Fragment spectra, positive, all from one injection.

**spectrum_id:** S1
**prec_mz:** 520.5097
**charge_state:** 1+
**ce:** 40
1) 55.0552 [24] (C4H7+)
2) 57.0707 [16] (C4H9+)
3) 67.0552 [31] (C5H7+)
4) 69.0709 [25] (C5H9+)
5) 79.0552 [23] (C6H7+)
6) 81.0708 [19] (C6H9+)
7) 82.0661 [20] (C5H8N+)
8) 93.0707 [17] (C7H9+)
9) 95.0861 [18] (C7H11+)
10) 102.1286 [25] (C6H16N+)
11) 264.2692 [100]
12) 280.2640 [39]
13) 502.5002 [67] (C34H64NO+ loss of H2O)
14) 520.5103 [90] (C34H66NO2+ (precursor))
$$$$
Composition C34H66NO2+; not identified further. Confidence 0.99. Retention time: 12.2 min.

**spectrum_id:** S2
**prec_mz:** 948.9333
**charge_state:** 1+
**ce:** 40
1) 69.0708 [34] (C5H9+)
2) 71.0865 [96] (C5H11+)
3) 81.0708 [17] (C6H9+)
4) 83.0864 [26] (C6H11+)
5) 85.1021 [60] (C6H13+)
6) 95.0863 [18] (C7H11+)
7) 97.1020 [19] (C7H13+)
8) 535.5101 [41]
9) 537.5259 [33] (C35H69O3+)
10) 563.5413 [47]
11) 649.6517 [32] (C43H85O3+)
12) 675.6666 [100]
13) 677.6823 [85]
14) 689.6451 [29]
$$$$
Best ion formula, uncertain: C61H122NO5+. Confidence 0.89. Retention time: 12.2 min.

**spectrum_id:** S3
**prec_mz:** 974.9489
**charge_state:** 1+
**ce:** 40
1) 69.0708 [87] (C5H9+)
2) 71.0865 [97] (C5H11+)
3) 81.0708 [32] (C6H9+)
4) 83.0864 [66] (C6H11+)
5) 85.1020 [58] (C6H13+)
6) 95.0863 [29] (C7H11+)
7) 97.1019 [54] (C7H13+)
8) 111.1175 [19] (C8H15+)
9) 561.5256 [26]
10) 563.5413 [78]
11) 675.6675 [53] (C45H87O3+)
12) 689.6440 [23]
13) 701.6816 [62]
14) 703.6982 [100]
$$$$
Best ion formula, uncertain: C63H124NO5+. Confidence 0.84. Retention time: 12.2 min.

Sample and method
Source: Homo sapiens; Rickettsia parkeri
Instrument: Thermo Q Exactive HF hybrid Orbitrap
Time: 4 days
Strain: A549
Material: A549 cells
Treatment: Rickettsia parkeri infection
Study: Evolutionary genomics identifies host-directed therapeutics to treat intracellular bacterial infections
